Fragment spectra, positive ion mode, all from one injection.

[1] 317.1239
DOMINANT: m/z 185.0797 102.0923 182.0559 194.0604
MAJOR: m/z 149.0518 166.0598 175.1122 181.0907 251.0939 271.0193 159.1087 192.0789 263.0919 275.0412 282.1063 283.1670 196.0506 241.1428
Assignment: Composition C14H21O8+; not identified further. A better scan would help confirm this. Some main peaks are unassigned, so the spectrum may be mixed. Elutes at 2.3 min.

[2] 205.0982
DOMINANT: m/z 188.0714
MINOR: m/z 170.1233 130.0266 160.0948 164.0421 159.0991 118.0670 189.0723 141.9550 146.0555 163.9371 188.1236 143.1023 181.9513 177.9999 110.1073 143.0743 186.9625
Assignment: Ion formula probably C11H13N2O2+. Some main peaks are unassigned, so the spectrum may be mixed. Elutes at 0.9 min.

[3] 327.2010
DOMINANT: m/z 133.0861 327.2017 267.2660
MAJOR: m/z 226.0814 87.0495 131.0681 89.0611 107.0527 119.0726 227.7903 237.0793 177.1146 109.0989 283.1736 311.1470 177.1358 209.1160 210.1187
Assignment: [M+H]+ of C14H30O8; best candidate, uncertain: heptaethylene glycol, OCCOCCOCCOCCOCCOCCOCCO. Some main peaks are unassigned, so the spectrum may be mixed. Elutes at 2.3 min.

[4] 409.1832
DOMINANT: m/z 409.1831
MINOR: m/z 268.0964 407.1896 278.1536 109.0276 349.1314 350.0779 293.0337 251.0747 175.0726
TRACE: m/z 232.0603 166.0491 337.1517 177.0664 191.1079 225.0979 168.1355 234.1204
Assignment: Ion formula probably C16H34KO9+. Another ion of the same compound would help confirm this. Elutes at 2.5 min.

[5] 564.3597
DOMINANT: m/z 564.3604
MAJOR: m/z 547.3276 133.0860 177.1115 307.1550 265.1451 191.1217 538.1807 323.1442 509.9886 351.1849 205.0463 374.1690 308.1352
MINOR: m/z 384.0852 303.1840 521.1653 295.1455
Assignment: Ion formula probably C24H54NO13+. A better scan would help confirm this. Elutes at 2.9 min.

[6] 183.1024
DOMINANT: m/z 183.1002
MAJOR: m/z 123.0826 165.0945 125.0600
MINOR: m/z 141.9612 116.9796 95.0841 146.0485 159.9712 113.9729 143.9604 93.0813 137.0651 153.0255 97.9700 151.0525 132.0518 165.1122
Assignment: Composition C10H15O3+; not identified further. A better scan would help confirm this. Some main peaks are unassigned, so the spectrum may be mixed. Elutes at 2.0 min.

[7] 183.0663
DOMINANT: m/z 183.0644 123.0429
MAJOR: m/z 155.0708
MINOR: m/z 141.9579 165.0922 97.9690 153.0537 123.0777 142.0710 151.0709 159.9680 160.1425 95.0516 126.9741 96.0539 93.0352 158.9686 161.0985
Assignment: Ion formula probably C9H11O4+. Elutes at 2.7 min.

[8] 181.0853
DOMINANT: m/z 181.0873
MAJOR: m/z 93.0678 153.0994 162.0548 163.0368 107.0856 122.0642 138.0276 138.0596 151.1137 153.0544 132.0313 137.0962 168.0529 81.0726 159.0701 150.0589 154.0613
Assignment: Ion formula probably C10H13O3+. A better scan would help confirm this. Elutes at 2.9 min.

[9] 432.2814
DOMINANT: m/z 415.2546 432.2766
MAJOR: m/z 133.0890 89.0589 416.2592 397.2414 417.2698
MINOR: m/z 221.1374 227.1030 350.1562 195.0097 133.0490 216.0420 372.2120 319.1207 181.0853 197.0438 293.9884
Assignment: Ion formula probably C18H42NO10+. A better scan would help confirm this. Elutes at 2.6 min.

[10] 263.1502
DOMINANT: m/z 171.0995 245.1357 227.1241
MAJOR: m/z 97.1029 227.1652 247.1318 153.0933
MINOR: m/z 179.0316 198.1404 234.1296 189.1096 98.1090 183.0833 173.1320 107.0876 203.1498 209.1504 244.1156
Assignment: Likely the lipid MG 9:1;O2 (C12H22O6, [M+H]+). Some main peaks are unassigned, so the spectrum may be mixed. Elutes at 3.0 min.

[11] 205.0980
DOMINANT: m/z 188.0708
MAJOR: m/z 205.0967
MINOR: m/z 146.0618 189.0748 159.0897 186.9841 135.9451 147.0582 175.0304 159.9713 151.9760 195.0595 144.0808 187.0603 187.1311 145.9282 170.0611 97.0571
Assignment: Composition C11H13N2O2+; not identified further. Elutes at 1.5 min.

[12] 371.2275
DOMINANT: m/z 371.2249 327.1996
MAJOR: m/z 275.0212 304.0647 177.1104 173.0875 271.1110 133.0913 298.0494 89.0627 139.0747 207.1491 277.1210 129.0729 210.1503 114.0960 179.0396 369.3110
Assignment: Ion formula probably C16H35O9+. A better scan would help confirm this. Some main peaks are unassigned, so the spectrum may be mixed. Elutes at 2.4 min.

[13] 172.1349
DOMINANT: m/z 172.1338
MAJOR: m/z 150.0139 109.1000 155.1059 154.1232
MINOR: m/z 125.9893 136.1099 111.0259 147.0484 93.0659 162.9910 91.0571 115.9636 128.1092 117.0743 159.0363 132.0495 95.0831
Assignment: Ion formula probably C9H18NO2+. Some main peaks are unassigned, so the spectrum may be mixed. Elutes at 2.7 min.

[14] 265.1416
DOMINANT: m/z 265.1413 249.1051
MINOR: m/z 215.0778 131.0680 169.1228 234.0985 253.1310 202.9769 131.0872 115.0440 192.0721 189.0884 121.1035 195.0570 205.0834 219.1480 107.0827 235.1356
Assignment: Ion formula probably C15H21O4+. Another ion of the same compound would help confirm this. Some main peaks are unassigned, so the spectrum may be mixed. Elutes at 2.9 min.

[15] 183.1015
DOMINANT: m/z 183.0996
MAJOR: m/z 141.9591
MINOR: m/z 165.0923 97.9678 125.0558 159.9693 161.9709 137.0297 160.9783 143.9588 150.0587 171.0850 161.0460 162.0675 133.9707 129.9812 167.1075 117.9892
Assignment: Ion formula probably C10H15O3+. Some main peaks are unassigned, so the spectrum may be mixed. Elutes at 0.9 min.

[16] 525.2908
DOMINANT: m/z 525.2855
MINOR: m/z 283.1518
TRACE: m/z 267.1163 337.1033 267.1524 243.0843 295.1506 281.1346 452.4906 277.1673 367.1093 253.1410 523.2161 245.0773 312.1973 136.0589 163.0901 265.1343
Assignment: Ion formula probably C22H46NaO12+. Another ion of the same compound would help confirm this. Elutes at 2.6 min.

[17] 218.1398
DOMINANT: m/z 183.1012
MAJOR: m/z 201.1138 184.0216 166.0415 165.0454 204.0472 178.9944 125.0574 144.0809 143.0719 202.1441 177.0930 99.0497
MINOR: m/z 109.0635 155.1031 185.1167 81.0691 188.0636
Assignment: Ion formula probably C10H20NO4+. Elutes at 2.1 min.

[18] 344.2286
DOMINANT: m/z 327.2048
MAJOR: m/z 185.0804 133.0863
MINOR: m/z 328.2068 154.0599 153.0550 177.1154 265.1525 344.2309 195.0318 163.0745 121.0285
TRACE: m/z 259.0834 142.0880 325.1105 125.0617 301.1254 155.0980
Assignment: Likely heptaethylene glycol, OCCOCCOCCOCCOCCOCCOCCO (C14H30O8, [M+NH4]+). A better scan would help confirm this. Elutes at 2.4 min.
Chance of each structure for C14H30O8 [M+NH4]+: heptaethylene glycol, OCCOCCOCCOCCOCCOCCOCCO 0.86; none of these 0.14
Peak formulas, by exact mass: 121.0285 C7H5O2+; 133.0863 C6H13O3+ (*CCOCCOCCO); 153.0550 C8H9O3+; 163.0745 C10H11O2+; 185.0804 C9H13O4+; 327.2048 C14H31O8+; 344.2309 C14H34NO8+ precursor

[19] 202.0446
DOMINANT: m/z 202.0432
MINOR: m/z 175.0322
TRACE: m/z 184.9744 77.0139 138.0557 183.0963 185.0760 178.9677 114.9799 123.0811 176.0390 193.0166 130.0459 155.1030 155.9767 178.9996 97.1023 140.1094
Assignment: [M+H]+ of C10H7N3S; best candidate, uncertain: Thiabendazole, c1ccc2[nH]c(-c3cscn3)nc2c1. Elutes at 2.2 min.

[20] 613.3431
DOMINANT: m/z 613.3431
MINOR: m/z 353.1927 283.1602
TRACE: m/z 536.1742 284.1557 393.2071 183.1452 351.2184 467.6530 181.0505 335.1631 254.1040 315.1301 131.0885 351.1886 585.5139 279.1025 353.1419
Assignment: Ion formula probably C26H54NaO14+. Another ion of the same compound would help confirm this. Elutes at 2.9 min.

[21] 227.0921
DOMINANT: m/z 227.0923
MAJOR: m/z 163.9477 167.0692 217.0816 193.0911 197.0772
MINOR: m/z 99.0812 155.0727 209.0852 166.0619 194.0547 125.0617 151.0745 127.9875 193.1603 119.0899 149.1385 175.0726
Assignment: Ion formula probably C11H15O5+. A better scan would help confirm this. Some main peaks are unassigned, so the spectrum may be mixed. Elutes at 2.4 min.

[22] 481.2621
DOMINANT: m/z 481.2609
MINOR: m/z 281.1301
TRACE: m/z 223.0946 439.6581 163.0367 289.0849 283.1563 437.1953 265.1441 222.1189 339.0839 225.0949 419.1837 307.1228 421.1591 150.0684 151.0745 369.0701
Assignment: Ion formula probably C20H42NaO11+. Another ion of the same compound would help confirm this. Elutes at 2.5 min.

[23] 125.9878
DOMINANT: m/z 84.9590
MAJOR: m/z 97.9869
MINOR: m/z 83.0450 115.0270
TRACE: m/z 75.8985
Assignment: Likely inorganic or metal-containing ion. Elutes at 1.3 min.

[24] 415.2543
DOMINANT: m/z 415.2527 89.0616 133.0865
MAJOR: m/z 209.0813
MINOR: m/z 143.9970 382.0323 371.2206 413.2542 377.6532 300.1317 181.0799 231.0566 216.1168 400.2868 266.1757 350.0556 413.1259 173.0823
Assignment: Ion formula probably C18H39O10+. A better scan would help confirm this. Some main peaks are unassigned, so the spectrum may be mixed. Elutes at 2.6 min.

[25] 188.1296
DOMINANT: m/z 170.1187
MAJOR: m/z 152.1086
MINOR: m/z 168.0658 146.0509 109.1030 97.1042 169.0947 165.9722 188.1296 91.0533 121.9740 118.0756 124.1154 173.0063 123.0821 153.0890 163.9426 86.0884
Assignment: Likely formula C9H17NO3 ([M+H]+, ion C9H18NO3+). Some main peaks are unassigned, so the spectrum may be mixed. Elutes at 2.7 min.

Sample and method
Sample origin: Homo sapiens
Mass spectrometer: maXis
Study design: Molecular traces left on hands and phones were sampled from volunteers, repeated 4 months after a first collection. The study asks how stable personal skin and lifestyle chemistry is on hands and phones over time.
Run details: time: 4 months after first collection (Time2); method: maXis Impact, ESI positive; extract: ethanol-water (1:1); material: phone surface swab
Study: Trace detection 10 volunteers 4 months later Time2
